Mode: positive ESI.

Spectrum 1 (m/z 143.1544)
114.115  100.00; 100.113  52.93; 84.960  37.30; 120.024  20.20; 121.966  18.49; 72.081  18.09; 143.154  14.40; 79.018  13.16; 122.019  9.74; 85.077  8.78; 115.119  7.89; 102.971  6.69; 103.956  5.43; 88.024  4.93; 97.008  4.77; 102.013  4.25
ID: C8H19N2+; most likely C8H18N2 as [M+H]+. No structure assigned. (p = 0.73). Retention 184 s.

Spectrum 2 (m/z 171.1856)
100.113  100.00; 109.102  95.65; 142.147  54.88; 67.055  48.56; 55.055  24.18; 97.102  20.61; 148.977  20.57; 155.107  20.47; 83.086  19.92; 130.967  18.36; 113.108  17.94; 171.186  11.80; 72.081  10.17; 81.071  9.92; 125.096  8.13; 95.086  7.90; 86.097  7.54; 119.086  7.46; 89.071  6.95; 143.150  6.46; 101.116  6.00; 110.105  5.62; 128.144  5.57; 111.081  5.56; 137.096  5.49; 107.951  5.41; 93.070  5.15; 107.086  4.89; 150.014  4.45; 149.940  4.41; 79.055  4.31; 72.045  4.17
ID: C10H23N2+; most likely C10H22N2 as [M+H]+. No structure assigned. (p = 0.84). Retention 184 s.

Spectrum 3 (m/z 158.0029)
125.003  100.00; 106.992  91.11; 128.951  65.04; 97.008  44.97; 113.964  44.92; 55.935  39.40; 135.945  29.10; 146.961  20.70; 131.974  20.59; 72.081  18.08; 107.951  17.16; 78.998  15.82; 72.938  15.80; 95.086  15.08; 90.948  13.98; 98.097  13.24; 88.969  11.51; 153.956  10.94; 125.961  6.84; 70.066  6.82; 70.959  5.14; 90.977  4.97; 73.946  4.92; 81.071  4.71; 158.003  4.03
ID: Likely iron adduct ion: FeC5H10O2+. This scan alone may not settle the call. (p = 0.95). Retention 184 s.

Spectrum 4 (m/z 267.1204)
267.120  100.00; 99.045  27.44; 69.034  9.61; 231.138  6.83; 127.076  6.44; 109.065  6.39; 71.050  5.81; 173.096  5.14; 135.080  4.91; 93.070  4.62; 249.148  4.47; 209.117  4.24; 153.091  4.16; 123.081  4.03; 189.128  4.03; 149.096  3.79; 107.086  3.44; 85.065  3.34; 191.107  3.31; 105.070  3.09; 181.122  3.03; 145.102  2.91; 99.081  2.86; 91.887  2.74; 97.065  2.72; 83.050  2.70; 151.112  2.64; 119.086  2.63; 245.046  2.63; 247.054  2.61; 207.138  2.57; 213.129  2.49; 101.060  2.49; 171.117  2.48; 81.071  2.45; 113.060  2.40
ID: Fragment formulas: 127.076 C7H11O2+, 99.045 C5H7O2+, 69.034 C4H5O+. Ion formula probably C12H20NaO5+. (p = 0.56). Retention 186 s.

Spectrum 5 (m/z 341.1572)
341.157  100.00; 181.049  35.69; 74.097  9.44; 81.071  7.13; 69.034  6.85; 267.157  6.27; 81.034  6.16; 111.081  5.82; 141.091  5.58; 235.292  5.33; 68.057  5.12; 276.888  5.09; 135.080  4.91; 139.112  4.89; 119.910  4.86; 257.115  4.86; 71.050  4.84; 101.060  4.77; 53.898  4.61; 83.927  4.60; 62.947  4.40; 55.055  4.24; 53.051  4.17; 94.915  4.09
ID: Tentatively the lipid MG 12:2;O3 (C15H26O7, [M+Na]+). Another ion of the same compound would help confirm this. (p = 0.68). Retention 186 s.

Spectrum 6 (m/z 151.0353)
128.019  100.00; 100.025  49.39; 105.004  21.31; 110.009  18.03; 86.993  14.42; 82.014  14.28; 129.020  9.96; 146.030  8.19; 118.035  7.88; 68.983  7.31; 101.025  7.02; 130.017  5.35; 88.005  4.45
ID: Likely magnesium adduct ion: MgC5H7N2O2+. (p = 0.79). Retention 187 s.

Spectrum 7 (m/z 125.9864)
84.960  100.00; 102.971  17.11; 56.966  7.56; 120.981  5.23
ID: Likely calcium adduct ion: CaC3H4NO2+. (p = 0.65). Retention 187 s.

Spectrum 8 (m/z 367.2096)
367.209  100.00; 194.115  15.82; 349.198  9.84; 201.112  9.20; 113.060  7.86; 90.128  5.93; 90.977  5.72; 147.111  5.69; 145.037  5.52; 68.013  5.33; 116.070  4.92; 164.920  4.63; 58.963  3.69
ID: Ion formula probably C18H32NaO6+. This scan alone may not settle the call. Retention 187 s.

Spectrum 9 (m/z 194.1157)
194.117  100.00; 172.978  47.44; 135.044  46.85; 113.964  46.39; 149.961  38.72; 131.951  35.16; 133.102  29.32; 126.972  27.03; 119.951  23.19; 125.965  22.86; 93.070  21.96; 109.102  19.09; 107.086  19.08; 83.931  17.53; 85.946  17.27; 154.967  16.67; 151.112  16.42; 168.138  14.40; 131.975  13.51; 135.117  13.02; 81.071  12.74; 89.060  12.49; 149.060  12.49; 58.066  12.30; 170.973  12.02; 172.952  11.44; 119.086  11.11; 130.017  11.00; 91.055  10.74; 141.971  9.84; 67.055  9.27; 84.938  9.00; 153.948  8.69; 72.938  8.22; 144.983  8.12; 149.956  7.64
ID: Likely inorganic or metal-containing ion. This scan alone may not settle the call. (p = 0.78). Retention 188 s.

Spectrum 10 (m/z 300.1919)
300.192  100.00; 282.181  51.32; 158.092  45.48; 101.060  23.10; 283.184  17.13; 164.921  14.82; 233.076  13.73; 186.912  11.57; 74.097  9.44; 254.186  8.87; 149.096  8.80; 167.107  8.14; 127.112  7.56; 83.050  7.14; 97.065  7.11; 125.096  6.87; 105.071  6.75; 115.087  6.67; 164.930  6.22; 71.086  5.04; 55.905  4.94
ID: Fragment formulas: 282.181 C14H24N3O3+, 158.092 C6H12N3O2+. Ion formula probably C14H26N3O4+. (p = 0.77). Retention 189 s.

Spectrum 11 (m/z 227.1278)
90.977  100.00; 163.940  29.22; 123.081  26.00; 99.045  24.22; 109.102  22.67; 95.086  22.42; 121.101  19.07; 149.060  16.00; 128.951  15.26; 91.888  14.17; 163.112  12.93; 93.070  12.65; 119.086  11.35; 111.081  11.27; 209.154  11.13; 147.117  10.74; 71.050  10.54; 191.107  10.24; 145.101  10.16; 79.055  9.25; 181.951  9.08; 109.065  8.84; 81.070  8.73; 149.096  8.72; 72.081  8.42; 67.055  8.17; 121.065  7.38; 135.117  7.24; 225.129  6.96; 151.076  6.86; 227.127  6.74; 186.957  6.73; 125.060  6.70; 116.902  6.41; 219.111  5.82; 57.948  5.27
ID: Fragments: 123.081 C8H11O+, 109.102 C8H13+, 99.045 C5H7O2+, 95.086 C7H11+. Ion formula probably C12H19O4+. (p = 0.81). Retention 189 s.

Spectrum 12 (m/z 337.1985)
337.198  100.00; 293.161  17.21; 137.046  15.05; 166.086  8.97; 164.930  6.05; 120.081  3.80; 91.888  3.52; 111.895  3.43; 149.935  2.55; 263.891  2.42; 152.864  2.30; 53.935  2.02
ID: Formula candidates: C15H25N6O3+, score 0.23. By mass alone: 137.046 C5H5N4O+, 120.081 C8H10N+. Commonly read as 120.081 (phenylalanine immonium), though other structures fit. Retention 189 s.

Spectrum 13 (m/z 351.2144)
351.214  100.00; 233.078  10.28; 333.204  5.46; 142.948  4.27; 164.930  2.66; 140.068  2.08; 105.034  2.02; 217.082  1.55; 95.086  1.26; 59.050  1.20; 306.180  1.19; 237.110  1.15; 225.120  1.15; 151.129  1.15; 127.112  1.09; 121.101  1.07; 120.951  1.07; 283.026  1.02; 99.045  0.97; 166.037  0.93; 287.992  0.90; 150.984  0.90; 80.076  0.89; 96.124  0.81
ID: Ion formula probably C18H32NaO5+. This scan alone may not settle the call. Retention 190 s.

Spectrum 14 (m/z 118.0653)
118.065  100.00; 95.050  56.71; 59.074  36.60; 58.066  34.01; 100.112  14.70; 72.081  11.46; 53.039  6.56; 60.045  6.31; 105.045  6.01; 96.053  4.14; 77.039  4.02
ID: Ion formula C8H8N+; adduct and structure open. Retention 192 s.

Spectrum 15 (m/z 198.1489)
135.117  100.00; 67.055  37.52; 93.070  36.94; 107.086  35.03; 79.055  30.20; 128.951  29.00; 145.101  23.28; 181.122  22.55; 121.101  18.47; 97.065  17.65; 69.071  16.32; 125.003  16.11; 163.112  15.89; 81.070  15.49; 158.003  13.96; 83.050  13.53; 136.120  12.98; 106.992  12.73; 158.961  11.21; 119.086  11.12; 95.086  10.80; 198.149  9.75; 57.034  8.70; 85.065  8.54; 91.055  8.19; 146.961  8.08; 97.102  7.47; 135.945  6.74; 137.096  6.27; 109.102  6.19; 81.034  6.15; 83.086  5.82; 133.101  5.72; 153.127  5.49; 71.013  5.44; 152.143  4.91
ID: Fragment formulas: 135.117 C10H15+, 67.055 C5H7+. Ion formula probably C11H20NO2+. (p = 0.88). Retention 195 s.

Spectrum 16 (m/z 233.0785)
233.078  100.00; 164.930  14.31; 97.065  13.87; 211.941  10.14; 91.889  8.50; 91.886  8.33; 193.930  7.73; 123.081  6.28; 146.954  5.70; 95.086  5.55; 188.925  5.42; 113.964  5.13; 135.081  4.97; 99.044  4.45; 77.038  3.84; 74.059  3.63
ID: Ion formula C11H14NaO4+; adduct and structure open. This scan alone may not settle the call. Retention 196 s.

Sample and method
Species: Homo sapiens
Mass spectrometer: Q Exactive
Study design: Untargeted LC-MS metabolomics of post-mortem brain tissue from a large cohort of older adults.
Run details: material: brain tissue
Data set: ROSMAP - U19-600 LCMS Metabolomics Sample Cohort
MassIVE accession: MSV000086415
